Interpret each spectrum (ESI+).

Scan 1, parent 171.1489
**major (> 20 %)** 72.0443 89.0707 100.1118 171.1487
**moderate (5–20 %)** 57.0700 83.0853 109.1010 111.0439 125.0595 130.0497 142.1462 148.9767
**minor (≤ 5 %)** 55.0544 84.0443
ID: C9H19N2O+; most likely C9H18N2O as [M+H]+. No structure assigned. Confidence 0.87. tR 381 s.
Annotated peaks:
  m/z 171.1487 C9H19N2O+ (precursor)
  m/z 109.1010 C8H13+ (CH6N2O lost)
  m/z 100.1118 C6H14N+ (C3H5NO lost)
  m/z 89.0707 C3H9N2O+ (C6H10 lost)
  m/z 84.0443 C4H6NO+ (C5H13N lost)
  m/z 83.0853 C6H11+ (C3H8N2O lost)
  m/z 72.0443 C3H6NO+ (C6H13N lost)
  m/z 57.0700 C4H9+
  m/z 55.0544 C4H7+
Ranked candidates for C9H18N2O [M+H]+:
  3-Cyclohexyl-1,1-dimethylurea, CN(C)C(=O)NC1CCCCC1 25%
  1-Cyclohexyl-3-ethylurea, CCNC(=O)NC1CCCCC1 3%
  not listed 72%

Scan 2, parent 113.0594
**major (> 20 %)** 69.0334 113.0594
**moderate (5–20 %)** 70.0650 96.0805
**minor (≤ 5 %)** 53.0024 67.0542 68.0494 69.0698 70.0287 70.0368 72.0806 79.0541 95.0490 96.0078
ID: [M+H-H2O]+ of C6H10O3; best candidate, uncertain: (Hydroxyethyl)methacrylate, C=C(C)C(=O)OCCO. Confidence 0.67. tR 383 s.
Annotated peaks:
  m/z 113.0594 C6H9O2+ (precursor)
  m/z 69.0698 C5H9+ (CO2 lost)
  m/z 69.0334 C4H5O+ (C2H4O lost)
Ranked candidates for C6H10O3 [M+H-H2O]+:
  (Hydroxyethyl)methacrylate, C=C(C)C(=O)OCCO 67%
  not listed 33%

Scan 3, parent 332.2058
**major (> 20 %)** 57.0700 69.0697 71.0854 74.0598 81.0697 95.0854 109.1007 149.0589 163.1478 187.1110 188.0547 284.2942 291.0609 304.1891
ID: Tentative composition C16H30NO6+. This spectrum alone may not be enough to confirm it. Confidence 0.66. tR 384 s.
Annotated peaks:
  m/z 188.0547 C7H10NO5+
  m/z 187.1110 C13H15O+
  m/z 163.1478 C12H19+
  m/z 149.0589 C9H9O2+
  m/z 109.1007 C8H13+
  m/z 95.0854 C7H11+
  m/z 81.0697 C6H9+
  m/z 71.0854 C5H11+
  m/z 69.0697 C5H9+
  m/z 57.0700 C4H9+

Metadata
MS platform: Q Exactive
This injection: time: 3 weeks; run type: medium control; material: fungal culture extract; method: C18 reverse phase, positive ESI, Q Exactive; extract: ethyl acetate
Data set: Chemical and Genetic Fungal Diversity
Accession: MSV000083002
